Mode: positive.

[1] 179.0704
mass = 179.0683 | I = 88 / mass = 174.9851 | I = 48 / mass = 162.0562 | I = 19
mass = 161.1075 | I = 43 / mass = 161.0713 | I = 100 / mass = 161.0598 | I = 16 | id = C10H9O2+ loss of H2O
mass = 152.0715 | I = 16 / mass = 151.0756 | I = 45 | id = C9H11O2+ loss of CO / mass = 151.0391 | I = 40 | id = C8H7O3+ loss of C2H4
mass = 147.0448 | I = 18 | id = C9H7O2+ loss of CH4O / mass = 137.0603 | I = 44 | id = C8H9O2+ loss of C2H2O / mass = 135.0441 | I = 16 | id = C8H7O2+ loss of C2H4O
mass = 134.0965 | I = 17 / mass = 134.0602 | I = 21 / mass = 133.0762 | I = 49
mass = 133.0646 | I = 38 | id = C9H9O+ loss of CH2O2 / mass = 123.0441 | I = 35 | id = C7H7O2+ loss of C3H4O / mass = 119.0496 | I = 68 | id = C8H7O+ loss of C2H4O2
mass = 105.0701 | I = 37 | id = C8H9+ loss of C2H2O3 / mass = 95.0492 | I = 19 | id = C6H7O+ loss of C4H4O2 / mass = 94.0655 | I = 16
mass = 91.0544 | I = 18 | id = C7H7+ loss of C3H4O3
Result: Composition C10H11O3+; not identified further. May be an in-source fragment. Retention 0.6 min.

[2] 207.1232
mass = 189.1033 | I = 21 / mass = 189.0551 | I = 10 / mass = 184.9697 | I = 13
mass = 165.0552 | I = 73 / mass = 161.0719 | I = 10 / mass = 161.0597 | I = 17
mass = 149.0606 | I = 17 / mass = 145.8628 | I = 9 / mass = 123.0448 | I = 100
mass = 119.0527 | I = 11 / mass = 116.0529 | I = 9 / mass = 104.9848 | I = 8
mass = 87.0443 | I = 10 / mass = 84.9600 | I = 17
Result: By mass alone: 87.0443 C4H7O2+. Retention 2.1 min.

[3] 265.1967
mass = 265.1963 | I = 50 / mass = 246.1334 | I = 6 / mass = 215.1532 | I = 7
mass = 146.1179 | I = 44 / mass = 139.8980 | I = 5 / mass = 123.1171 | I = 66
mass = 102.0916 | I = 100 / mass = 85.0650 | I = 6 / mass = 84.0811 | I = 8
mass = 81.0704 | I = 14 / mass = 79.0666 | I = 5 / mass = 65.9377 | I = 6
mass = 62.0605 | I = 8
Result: By mass alone: 123.1171 C9H15+, 81.0704 C6H9+, 62.0605 C2H8NO+. Retention 2.2 min.

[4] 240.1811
mass = 181.0476 | I = 7 / mass = 151.0756 | I = 4 / mass = 133.0866 | I = 34
mass = 124.0400 | I = 9 / mass = 90.0633 | I = 9 / mass = 89.0600 | I = 100 | id = C4H9O2+ loss of C6H17NO3
mass = 81.0601 | I = 4
Result: Tentative composition C10H26NO5+. Retention 2.3 min.
Chance of each structure for C10H22O5 [M+NH4]+: 3,6,9,12-Tetraoxatetradecan-1-ol, CCOCCOCCOCCOCCO 48%; not listed 52%

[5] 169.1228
mass = 169.1220 | I = 55 | id = C10H17O2+ precursor / mass = 151.1125 | I = 30 | id = C10H15O+ loss of H2O / mass = 151.0759 | I = 11
mass = 146.9620 | I = 74 / mass = 141.0547 | I = 9 / mass = 133.1019 | I = 10 | id = C10H13+ loss of 2 H2O
mass = 128.9511 | I = 100 / mass = 123.0808 | I = 47 | id = C8H11O+ loss of C2H6O / mass = 111.0445 | I = 43 | id = C6H7O2+ loss of C4H10
mass = 109.1011 | I = 10 | id = C8H13+ loss of C2H4O2 / mass = 109.0652 | I = 59 | id = C7H9O+ loss of C3H8O / mass = 109.0288 | I = 9
mass = 107.0861 | I = 28 | id = C8H11+ loss of C2H6O2 / mass = 105.0702 | I = 10 | id = C8H9+ loss of C2H8O2 / mass = 99.0438 | I = 14 | id = C5H7O2+ loss of C5H10
mass = 97.0651 | I = 29 | id = C6H9O+ loss of C4H8O / mass = 91.0542 | I = 10 | id = C7H7+ loss of C3H10O2 / mass = 85.0651 | I = 27 | id = C5H9O+ loss of C5H8O
mass = 81.0703 | I = 97 | id = C6H9+ loss of C4H8O2 / mass = 79.0546 | I = 13 | id = C6H7+ loss of C4H10O2 / mass = 71.0496 | I = 66 | id = C4H7O+ loss of C6H10O
mass = 67.0549 | I = 51 | id = C5H7+ loss of C5H10O2
Result: Composition C10H17O2+; not identified further. Retention 2.3 min.

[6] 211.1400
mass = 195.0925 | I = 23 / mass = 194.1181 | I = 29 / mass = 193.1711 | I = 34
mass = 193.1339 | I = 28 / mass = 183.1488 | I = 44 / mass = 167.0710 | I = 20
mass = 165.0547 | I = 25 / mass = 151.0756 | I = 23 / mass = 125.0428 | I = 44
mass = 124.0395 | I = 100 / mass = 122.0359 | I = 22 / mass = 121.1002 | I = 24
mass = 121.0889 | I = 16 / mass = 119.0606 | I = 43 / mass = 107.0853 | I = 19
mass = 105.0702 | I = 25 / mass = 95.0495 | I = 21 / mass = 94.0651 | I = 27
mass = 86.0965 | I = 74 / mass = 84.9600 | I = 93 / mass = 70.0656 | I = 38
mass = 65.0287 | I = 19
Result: By mass alone: 86.0965 C5H12N+. Retention 2.5 min.

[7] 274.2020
mass = 274.2016 | I = 100 | id = C14H28NO4+ precursor / mass = 238.1805 | I = 9 | id = C14H24NO2+ loss of 2 H2O / mass = 232.9281 | I = 19
mass = 228.0998 | I = 5 / mass = 214.2448 | I = 5 / mass = 131.0497 | I = 26 | id = C9H7O+ loss of C5H21NO3
mass = 126.0550 | I = 12 | id = C6H8NO2+ loss of C8H20O2 / mass = 112.0757 | I = 6 | id = C6H10NO+ loss of C8H18O3 / mass = 107.0495 | I = 10 | id = C7H7O+ loss of C7H21NO3
mass = 103.0545 | I = 11 | id = C8H7+ loss of C6H21NO4 / mass = 101.0599 | I = 7 | id = C5H9O2+ loss of C9H19NO2 / mass = 84.9600 | I = 4
Result: Ion C14H28NO4+, likely [M+H]+ of C14H27NO4; structure open. A better scan would help confirm this. Retention 2.7 min.
Chance of each structure for C14H27NO4 [M+H]+: O=C(O)CCCCCCCCNCCCCC(=O)O (in silico) 16%; not listed 84%

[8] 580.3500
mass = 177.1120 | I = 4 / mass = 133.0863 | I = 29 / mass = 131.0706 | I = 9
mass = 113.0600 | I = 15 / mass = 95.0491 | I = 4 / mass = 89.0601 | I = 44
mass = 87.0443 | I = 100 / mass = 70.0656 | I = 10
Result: Formula candidates: C31H50NO9+, score 0.59. Assuming C31H50NO9+: assigned ions: 131.0706 C6H11O3+, 113.0600 C6H9O2+, 95.0491 C6H7O+, 87.0443 C4H7O2+. Retention 2.8 min.

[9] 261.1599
mass = 261.1599 | I = 100 | id = C15H21N2O2+ precursor / mass = 243.1502 | I = 35 | id = C15H19N2O+ loss of H2O / mass = 191.9941 | I = 6
mass = 147.9972 | I = 6 / mass = 131.1050 | I = 6 / mass = 110.0607 | I = 8 | id = C6H8NO+ loss of C9H13NO
mass = 86.0966 | I = 9 | id = C5H12N+ loss of C10H9NO2 / mass = 84.9602 | I = 11
Result: Tentative composition C15H21N2O2+. Retention 3.0 min.

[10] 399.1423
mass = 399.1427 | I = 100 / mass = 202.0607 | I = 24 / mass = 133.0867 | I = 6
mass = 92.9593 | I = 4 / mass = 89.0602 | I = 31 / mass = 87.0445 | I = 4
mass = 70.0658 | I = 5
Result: By mass alone: 133.0867 C6H13O3+, 89.0602 C4H9O2+, 87.0445 C4H7O2+, 70.0658 C4H8N+. Retention 3.0 min.

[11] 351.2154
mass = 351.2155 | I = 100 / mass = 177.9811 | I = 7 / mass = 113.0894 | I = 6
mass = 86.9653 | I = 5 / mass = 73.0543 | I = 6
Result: Tentative composition C18H32NaO5+. This ion alone may not settle the call. Retention 3.6 min.

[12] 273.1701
mass = 273.1688 | I = 66 | id = C14H25O5+ precursor / mass = 232.9288 | I = 5 / mass = 218.1476 | I = 7
mass = 217.1440 | I = 90 | id = C11H21O4+ loss of C3H4O / mass = 181.1238 | I = 5 / mass = 153.1276 | I = 69 | id = C10H17O+ loss of C4H8O4
mass = 145.1010 | I = 5 | id = C11H13+ loss of C3H12O5 / mass = 135.1169 | I = 100 | id = C10H15+ loss of C4H10O5 / mass = 121.1012 | I = 5 | id = C9H13+ loss of C5H12O5
mass = 115.0752 | I = 5 | id = C6H11O2+ loss of C8H14O3 / mass = 109.1015 | I = 16 | id = C8H13+ loss of C6H12O5 / mass = 107.0858 | I = 17 | id = C8H11+ loss of C6H14O5
mass = 97.0652 | I = 26 | id = C6H9O+ loss of C8H16O4 / mass = 95.0857 | I = 17 | id = C7H11+ loss of C7H14O5 / mass = 93.0700 | I = 22 | id = C7H9+ loss of C7H16O5
mass = 83.0860 | I = 6 | id = C6H11+ loss of C8H14O5 / mass = 81.0703 | I = 22 | id = C6H9+ loss of C8H16O5 / mass = 79.0545 | I = 10 | id = C6H7+ loss of C8H18O5
mass = 69.0704 | I = 40 | id = C5H9+ / mass = 67.0548 | I = 9 | id = C5H7+ / mass = 57.0341 | I = 25 | id = C3H5O+
mass = 55.0549 | I = 5 | id = C4H7+
Result: Ion C14H25O5+, likely [M+H]+ of C14H24O5; structure open. Retention 3.9 min.

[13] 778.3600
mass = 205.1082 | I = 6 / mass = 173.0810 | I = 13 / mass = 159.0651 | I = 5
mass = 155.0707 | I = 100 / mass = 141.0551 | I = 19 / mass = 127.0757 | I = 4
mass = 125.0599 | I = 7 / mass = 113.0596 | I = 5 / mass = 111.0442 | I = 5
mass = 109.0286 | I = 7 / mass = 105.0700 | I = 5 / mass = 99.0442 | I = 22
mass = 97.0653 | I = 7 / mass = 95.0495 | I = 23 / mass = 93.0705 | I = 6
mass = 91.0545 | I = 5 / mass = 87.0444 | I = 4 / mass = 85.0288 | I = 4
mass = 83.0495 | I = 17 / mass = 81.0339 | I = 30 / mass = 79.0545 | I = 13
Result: By mass alone: 141.0551 C7H9O3+, 97.0653 C6H9O+, 95.0495 C6H7O+, 93.0705 C7H9+, 83.0495 C5H7O+, 81.0339 C5H5O+, 79.0545 C6H7+. Retention 4.4 min.

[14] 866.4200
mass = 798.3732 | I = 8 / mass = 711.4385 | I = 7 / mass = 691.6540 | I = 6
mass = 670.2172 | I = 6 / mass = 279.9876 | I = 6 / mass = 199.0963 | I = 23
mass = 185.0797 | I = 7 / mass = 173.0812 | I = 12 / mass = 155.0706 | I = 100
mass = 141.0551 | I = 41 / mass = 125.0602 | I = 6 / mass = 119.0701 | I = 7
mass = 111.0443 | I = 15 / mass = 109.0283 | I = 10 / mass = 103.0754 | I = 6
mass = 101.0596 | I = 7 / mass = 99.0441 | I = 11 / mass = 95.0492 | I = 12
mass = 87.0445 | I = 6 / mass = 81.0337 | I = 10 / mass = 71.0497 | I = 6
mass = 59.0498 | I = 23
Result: By mass alone: 141.0551 C7H9O3+, 125.0602 C7H9O2+, 119.0701 C5H11O3+, 87.0445 C4H7O2+, 71.0497 C4H7O+, 59.0498 C3H7O+. Retention 5.2 min.

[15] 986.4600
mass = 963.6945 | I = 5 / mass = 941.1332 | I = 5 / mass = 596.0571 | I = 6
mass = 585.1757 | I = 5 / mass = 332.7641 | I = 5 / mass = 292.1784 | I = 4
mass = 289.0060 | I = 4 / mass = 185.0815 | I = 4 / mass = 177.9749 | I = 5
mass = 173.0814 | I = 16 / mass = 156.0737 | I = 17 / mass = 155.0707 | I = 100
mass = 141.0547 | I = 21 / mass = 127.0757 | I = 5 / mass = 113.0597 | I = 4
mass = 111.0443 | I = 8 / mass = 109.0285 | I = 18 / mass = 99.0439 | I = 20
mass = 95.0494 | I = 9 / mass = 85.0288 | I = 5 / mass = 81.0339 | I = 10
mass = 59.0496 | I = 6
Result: By mass alone: 155.0707 C8H11O3+, 81.0339 C5H5O+, 59.0496 C3H7O+. Retention 5.2 min.

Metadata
Organism: Homo sapiens
Instrument: Q Exactive
Study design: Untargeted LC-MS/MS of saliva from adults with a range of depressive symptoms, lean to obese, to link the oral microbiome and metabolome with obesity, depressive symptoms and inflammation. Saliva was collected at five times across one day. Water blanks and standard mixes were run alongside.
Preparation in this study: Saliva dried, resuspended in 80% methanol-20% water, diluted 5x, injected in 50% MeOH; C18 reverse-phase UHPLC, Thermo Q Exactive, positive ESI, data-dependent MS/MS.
Time: 16:00 h
Extract: 80% methanol
Material: saliva
Project: SEED - Saliva Dataset
Tags: saliva, human, SEED
